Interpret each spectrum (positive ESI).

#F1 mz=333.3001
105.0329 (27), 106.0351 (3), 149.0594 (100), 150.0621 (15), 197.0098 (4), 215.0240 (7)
Tentative composition C19H41O4+. A better scan would help confirm this. RT = 452 s

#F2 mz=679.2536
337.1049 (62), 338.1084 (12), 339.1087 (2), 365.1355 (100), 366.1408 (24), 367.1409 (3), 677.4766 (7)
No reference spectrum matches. Tentative formulas, best first: C40H39O10+ (score 0.17, explains 89%). RT = 464 s

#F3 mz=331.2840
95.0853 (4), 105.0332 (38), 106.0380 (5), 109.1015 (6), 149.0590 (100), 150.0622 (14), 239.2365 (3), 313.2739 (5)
Ion formula C19H39O4+; adduct and structure open. RT = 472 s

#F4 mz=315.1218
105.0331 (39, C7H5O+ benzoyl), 106.0377 (2), 149.0590 (100, C9H9O2+), 150.0631 (11)
Likely Diethylene glycol dibenzoate, O=C(OCCOCCOC(=O)c1ccccc1)c1ccccc1 (C18H18O5, [M+H]+). A better scan would help confirm this. RT = 473 s.
Candidates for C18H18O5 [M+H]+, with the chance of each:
  Diethylene glycol dibenzoate, O=C(OCCOCCOC(=O)c1ccccc1)c1ccccc1 (78%)
  other (22%)

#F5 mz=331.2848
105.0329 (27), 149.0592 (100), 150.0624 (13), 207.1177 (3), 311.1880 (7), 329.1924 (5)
Ion formula C19H39O4+; adduct and structure open. A better scan would help confirm this. RT = 474 s

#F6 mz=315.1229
95.0482 (2), 105.0334 (37, C7H5O+), 106.0359 (4), 149.0593 (100, C9H9O2+), 150.0622 (11)
Likely Diethylene glycol dibenzoate, O=C(OCCOCCOC(=O)c1ccccc1)c1ccccc1 or a close isomer (C18H18O5, [M+H]+). RT = 477 s.
Candidates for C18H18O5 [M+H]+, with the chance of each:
  Diethylene glycol dibenzoate, O=C(OCCOCCOC(=O)c1ccccc1)c1ccccc1 (42%)
  other (58%)

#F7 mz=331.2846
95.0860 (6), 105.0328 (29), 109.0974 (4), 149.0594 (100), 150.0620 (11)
Ion formula C19H39O4+; adduct and structure open. A better scan would help confirm this. RT = 478 s

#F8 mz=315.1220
105.0334 (32, C7H5O+ benzoyl), 106.0345 (4), 149.0590 (100, C9H9O2+), 150.0624 (11)
Likely Diethylene glycol dibenzoate, O=C(OCCOCCOC(=O)c1ccccc1)c1ccccc1 (C18H18O5, [M+H]+). A better scan would help confirm this. RT = 491 s.
Candidates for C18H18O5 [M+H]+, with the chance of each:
  Diethylene glycol dibenzoate, O=C(OCCOCCOC(=O)c1ccccc1)c1ccccc1 (80%)
  other (20%)

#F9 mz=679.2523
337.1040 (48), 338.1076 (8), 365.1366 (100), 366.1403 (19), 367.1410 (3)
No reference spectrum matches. Tentative formulas, best first: C40H39O10+ (score 0.21, explains 100%). RT = 495 s

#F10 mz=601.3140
179.0688 (13), 259.0342 (18), 315.0941 (35), 316.1013 (4), 337.1008 (3, C11H23NaO8P+), 365.1358 (4), 427.1872 (4, C19H33NaO7P+), 445.1983 (3), 471.1748 (7, C20H33NaO9P+), 499.2449 (8), 500.2500 (4), 501.2574 (4), 527.2368 (17, C24H41NaO9P+ (C4H10O lost)), 528.2418 (6), 545.2489 (16, C24H43NaO10P+ (C4H8 lost)), 546.2520 (4), 599.4533 (15), 601.3125 (100, C28H51NaO10P+ precursor)
Ion C28H51NaO10P+, likely [M+Na]+ of C28H51O10P; structure open. RT = 495 s

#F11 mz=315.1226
105.0333 (34, C7H5O+), 106.0366 (2), 149.0595 (100, C9H9O2+), 150.0627 (10)
Likely Diethylene glycol dibenzoate, O=C(OCCOCCOC(=O)c1ccccc1)c1ccccc1 or a close isomer (C18H18O5, [M+H]+). RT = 523 s.
Candidates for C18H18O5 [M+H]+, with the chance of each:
  Diethylene glycol dibenzoate, O=C(OCCOCCOC(=O)c1ccccc1)c1ccccc1 (42%)
  other (58%)

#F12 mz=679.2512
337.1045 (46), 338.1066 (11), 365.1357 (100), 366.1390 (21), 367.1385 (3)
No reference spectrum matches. Tentative formulas, best first: C40H39O10+ (score 0.13, explains 100%). RT = 527 s

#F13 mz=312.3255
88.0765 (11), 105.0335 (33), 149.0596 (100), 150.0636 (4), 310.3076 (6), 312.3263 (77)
Ion formula C20H42NO+; adduct and structure open. A better scan would help confirm this. RT = 535 s

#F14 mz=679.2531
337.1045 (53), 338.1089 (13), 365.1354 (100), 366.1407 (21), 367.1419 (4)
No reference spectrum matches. Tentative formulas, best first: C40H39O10+ (score 0.14, explains 100%). RT = 557 s

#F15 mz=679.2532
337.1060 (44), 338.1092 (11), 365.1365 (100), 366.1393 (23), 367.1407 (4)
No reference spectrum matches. Tentative formulas, best first: C40H39O10+ (score 0.13, explains 96%). RT = 560 s

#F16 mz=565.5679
281.2968 (16, C18H37N2+), 282.2784 (83, C18H36NO+), 283.2835 (23), 299.3055 (34, C18H39N2O+), 300.3127 (5), 309.3233 (18, C20H41N2+), 310.3110 (100, C20H40NO+), 311.3130 (25), 327.3361 (30, C20H43N2O+), 328.3394 (8), 337.1064 (12), 565.5677 (13, C36H73N2O2+ precursor)
Likely N-[2-(hexadecanoylamino)ethyl]octadecanamide, CCCCCCCCCCCCCCCCCC(=O)NCCNC(=O)CCCCCCCCCCCCCCC or a close isomer (C36H72N2O2, [M+H]+). Class: Fatty Acyls. RT = 566 s.
Candidates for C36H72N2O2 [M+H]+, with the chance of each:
  N-[2-(hexadecanoylamino)ethyl]octadecanamide, CCCCCCCCCCCCCCCCCC(=O)NCCNC(=O)CCCCCCCCCCCCCCC (73%)
  other (27%)

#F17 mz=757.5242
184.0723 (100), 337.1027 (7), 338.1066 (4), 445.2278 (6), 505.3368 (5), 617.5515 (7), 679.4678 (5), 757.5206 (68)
Tentative composition C42H75N2NaO6P+. Another ion of the same compound would help confirm this. RT = 570 s

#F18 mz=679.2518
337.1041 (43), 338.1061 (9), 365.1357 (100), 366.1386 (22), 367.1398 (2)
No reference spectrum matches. Tentative formulas, best first: C40H39O10+ (score 0.14, explains 100%). RT = 593 s

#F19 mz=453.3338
115.9632 (4), 138.1286 (8), 149.0584 (7), 184.1336 (9), 187.0361 (100, C9H8NaO3+), 188.0407 (10), 205.0458 (5), 270.3136 (16), 408.4180 (8), 451.2199 (4), 453.3359 (14, C28H46NaO3+ precursor)
Tentative composition C28H46NaO3+. Another ion of the same compound would help confirm this. RT = 610 s

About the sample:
Sample origin: Homo sapiens
Acquired on: maXis
Preparation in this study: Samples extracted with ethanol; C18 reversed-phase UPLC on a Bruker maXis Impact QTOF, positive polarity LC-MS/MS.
Clinical group: healthy late preterm infant
Material: feces
Method: C18 RP-UPLC maXis Impact positive mode
